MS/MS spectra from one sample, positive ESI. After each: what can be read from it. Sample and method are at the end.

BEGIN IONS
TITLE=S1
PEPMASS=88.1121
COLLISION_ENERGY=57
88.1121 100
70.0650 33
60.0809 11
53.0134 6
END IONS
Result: The ion is C5H14N+. This scan alone may not settle the call. Retention 5.0 min.

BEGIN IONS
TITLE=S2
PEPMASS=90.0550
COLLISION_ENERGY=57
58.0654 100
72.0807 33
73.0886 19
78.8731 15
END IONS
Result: The ion is C3H8NO2+. Retention 5.0 min.

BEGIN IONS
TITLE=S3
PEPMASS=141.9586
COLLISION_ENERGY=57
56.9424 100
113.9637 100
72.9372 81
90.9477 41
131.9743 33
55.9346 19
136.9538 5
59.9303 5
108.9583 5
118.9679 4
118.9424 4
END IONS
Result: Likely inorganic or metal-containing ion. Retention 5.0 min.

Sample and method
Organism or sample type: Homo sapiens; Rickettsia parkeri
Instrument: Thermo Q Exactive HF hybrid Orbitrap
Study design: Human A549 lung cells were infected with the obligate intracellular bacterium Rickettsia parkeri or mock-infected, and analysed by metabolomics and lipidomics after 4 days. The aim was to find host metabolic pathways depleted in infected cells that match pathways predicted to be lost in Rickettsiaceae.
Run details: material: A549 cells; strain: A549; time: 4 days; treatment: Rickettsia parkeri infection; genotype: Rickettsia parkeri & human
Project: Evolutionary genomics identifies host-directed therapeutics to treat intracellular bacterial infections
